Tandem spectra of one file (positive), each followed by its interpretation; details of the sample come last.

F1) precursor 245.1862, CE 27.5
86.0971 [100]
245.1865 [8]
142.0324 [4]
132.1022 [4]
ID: Tentatively Leucylleucine, CC(C)CC(N)C(=O)NC(CC(C)C)C(=O)O or a related isomer (C12H24N2O3, [M+H]+).
Annotated peaks: 86.0971 = C5H12N+ (loss of C7H13NO3) | 245.1865 = C12H25N2O3+ precursor
Possible structures for C12H24N2O3 [M+H]+ (probability): Leucylleucine, CC(C)CC(N)C(=O)NC(CC(C)C)C(=O)O, p=55% | H-Leu-Ile-OH, CCC(C)C(NC(=O)C(N)CC(C)C)C(=O)O, p=5% | H-Ile-Leu-OH, CCC(C)C(N)C(=O)NC(CC(C)C)C(=O)O, p=4% | Isoleucylisoleucine, CCC(C)C(N)C(=O)NC(C(=O)O)C(C)CC, p=3% | something else, p=33%

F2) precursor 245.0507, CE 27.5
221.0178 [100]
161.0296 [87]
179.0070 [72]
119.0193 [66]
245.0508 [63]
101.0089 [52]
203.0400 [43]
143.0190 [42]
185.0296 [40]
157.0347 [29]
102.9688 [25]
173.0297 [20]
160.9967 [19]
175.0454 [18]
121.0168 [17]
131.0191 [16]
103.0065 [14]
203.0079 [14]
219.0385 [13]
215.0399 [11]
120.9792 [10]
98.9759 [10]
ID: Mass differences fit CH2O to 215.0399, C2H2O to 203.0400, C2H4O2 to 185.0296. No formula scored well. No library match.

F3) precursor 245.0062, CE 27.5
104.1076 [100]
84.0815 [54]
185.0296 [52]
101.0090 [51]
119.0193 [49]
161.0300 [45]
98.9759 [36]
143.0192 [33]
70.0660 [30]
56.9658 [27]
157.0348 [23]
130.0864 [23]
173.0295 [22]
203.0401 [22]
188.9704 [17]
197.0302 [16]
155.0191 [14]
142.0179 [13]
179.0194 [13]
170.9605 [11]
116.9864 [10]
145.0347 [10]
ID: No formula scored well. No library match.

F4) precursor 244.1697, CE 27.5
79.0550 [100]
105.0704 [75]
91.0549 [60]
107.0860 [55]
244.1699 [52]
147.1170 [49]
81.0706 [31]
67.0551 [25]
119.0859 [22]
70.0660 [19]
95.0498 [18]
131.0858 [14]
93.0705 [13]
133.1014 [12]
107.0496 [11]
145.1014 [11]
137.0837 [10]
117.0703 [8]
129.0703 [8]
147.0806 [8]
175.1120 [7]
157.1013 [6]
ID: C16H22NO+; most likely C16H21NO as [M+H]+. No structure assigned.
Annotated peaks: 67.0551 = C5H7+ (loss of C11H15NO) | 70.0660 = C4H8N+ (loss of C12H14O) | 79.0550 = C6H7+ (loss of C10H15NO) | 81.0706 = C6H9+ (loss of C10H13NO) | 91.0549 = C7H7+ (loss of C9H15NO) | 93.0705 = C7H9+ (loss of C9H13NO) | 95.0498 = C6H7O+ (loss of C10H15N) | 105.0704 = C8H9+ (loss of C8H13NO) | 107.0496 = C7H7O+ (loss of C9H15N) | 107.0860 = C8H11+ (loss of C8H11NO) | 117.0703 = C9H9+ (loss of C7H13NO) | 119.0859 = C9H11+ (loss of C7H11NO) | 129.0703 = C10H9+ (loss of C6H13NO) | 131.0858 = C10H11+ (loss of C6H11NO) | 133.1014 = C10H13+ (loss of C6H9NO) | 137.0837 = C8H11NO+• | 145.1014 = C11H13+ (loss of C5H9NO) | 147.0806 = C10H11O+ (loss of C6H11N) | 147.1170 = C11H15+ (loss of C5H7NO) | 157.1013 = C12H13+ (loss of C4H9NO) | 175.1120 = C12H15O+ (loss of C4H7N) | 244.1699 = C16H22NO+ precursor
Possible structures for C16H21NO [M+H]+ (probability): CC#CCNC(=O)C=CCCC=CC=CC=CC (in silico), p=9% | CC=CC=CC=CCCC=CC(=O)N1C=CCC1 (in silico), p=7% | something else, p=84%

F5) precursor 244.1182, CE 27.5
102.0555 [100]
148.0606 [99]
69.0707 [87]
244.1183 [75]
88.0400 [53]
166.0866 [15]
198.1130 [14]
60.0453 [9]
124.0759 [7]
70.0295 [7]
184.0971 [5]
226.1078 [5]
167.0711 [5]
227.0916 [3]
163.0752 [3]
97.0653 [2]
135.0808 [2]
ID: C11H18NO5+; most likely C11H17NO5 as [M+H]+. No structure assigned.
Annotated peaks: 60.0453 = C2H6NO+ (loss of C9H12O4) | 69.0707 = C5H9+ (loss of C6H9NO5) | 70.0295 = C3H4NO+ (loss of C8H14O4) | 88.0400 = C3H6NO2+ (loss of C8H12O3) | 102.0555 = C4H8NO2+ (loss of C7H10O3) | 124.0759 = C7H10NO+ (loss of C4H8O4) | 148.0606 = C5H10NO4+ (loss of C6H8O) | 166.0866 = C9H12NO2+ (loss of C2H6O3) | 167.0711 = C9H11O3+ (loss of C2H7NO2) | 184.0971 = C9H14NO3+ (loss of C2H4O2) | 198.1130 = C10H16NO3+ (loss of CH2O2) | 226.1078 = C11H16NO4+ (loss of H2O) | 244.1183 = C11H18NO5+ precursor

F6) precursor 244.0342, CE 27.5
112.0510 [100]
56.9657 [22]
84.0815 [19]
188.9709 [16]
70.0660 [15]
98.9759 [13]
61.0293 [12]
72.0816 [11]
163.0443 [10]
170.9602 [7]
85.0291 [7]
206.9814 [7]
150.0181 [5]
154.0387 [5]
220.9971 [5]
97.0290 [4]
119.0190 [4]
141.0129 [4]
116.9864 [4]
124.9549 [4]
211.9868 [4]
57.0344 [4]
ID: Fragments with one fitting formula: 85.0291 C4H5O2+. No formula scored well. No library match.

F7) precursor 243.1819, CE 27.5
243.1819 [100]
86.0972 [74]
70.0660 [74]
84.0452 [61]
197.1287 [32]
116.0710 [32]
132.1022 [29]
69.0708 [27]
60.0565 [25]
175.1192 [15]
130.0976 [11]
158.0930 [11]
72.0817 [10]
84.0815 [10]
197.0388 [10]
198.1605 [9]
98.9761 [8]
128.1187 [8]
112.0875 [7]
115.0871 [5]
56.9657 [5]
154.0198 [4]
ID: Mass differences fit CH3NO to 198.1605, C5H8 to 175.1192. Fragments with one fitting formula: 158.0930 C6H12N3O2+, 132.1022 C6H14NO2+, 130.0976 C5H12N3O+, 128.1187 C6H14N3+, 116.0710 C5H10NO2+, 115.0871 C5H11N2O+, 112.0875 C5H10N3+, 86.0972 C5H12N+, 84.0815 C5H10N+, 84.0452 C4H6NO+. Often a marker: 86.0972 (leucine or isoleucine immonium), 84.0452 (glutamate or glutamine fragment); isomers are possible. No formula scored well. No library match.

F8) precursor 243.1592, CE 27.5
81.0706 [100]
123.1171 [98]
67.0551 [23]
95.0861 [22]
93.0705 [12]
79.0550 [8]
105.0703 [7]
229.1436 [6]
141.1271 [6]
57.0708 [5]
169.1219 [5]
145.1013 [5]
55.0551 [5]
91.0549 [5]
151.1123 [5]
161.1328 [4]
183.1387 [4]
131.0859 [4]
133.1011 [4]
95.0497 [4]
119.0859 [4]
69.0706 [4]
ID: C13H23O4+; most likely C13H22O4 as [M+H]+. No structure assigned.
Annotated peaks: 55.0551 = C4H7+ (loss of C9H16O4) | 57.0708 = C4H9+ (loss of C9H14O4) | 67.0551 = C5H7+ (loss of C8H16O4) | 79.0550 = C6H7+ (loss of C7H16O4) | 81.0706 = C6H9+ (loss of C7H14O4) | 91.0549 = C7H7+ (loss of C6H16O4) | 93.0705 = C7H9+ (loss of C6H14O4) | 95.0497 = C6H7O+ (loss of C7H16O3) | 95.0861 = C7H11+ (loss of C6H12O4) | 105.0703 = C8H9+ (loss of C5H14O4) | 119.0859 = C9H11+ (loss of C4H12O4) | 123.1171 = C9H15+ (loss of C4H8O4) | 131.0859 = C10H11+ (loss of C3H12O4) | 133.1011 = C10H13+ (loss of C3H10O4) | 141.1271 = C9H17O+ (loss of C4H6O3) | 145.1013 = C11H13+ (loss of C2H10O4) | 151.1123 = C10H15O+ (loss of C3H8O3) | 161.1328 = C12H17+ (loss of CH6O4) | 169.1219 = C10H17O2+ (loss of C3H6O2) | 183.1387 = C11H19O2+ (loss of C2H4O2) | 229.1436 = C12H21O4+ (loss of CH2)

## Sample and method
Species named by the depositors: Zanthoxylum armatum
Acquired on: Q Exactive
Data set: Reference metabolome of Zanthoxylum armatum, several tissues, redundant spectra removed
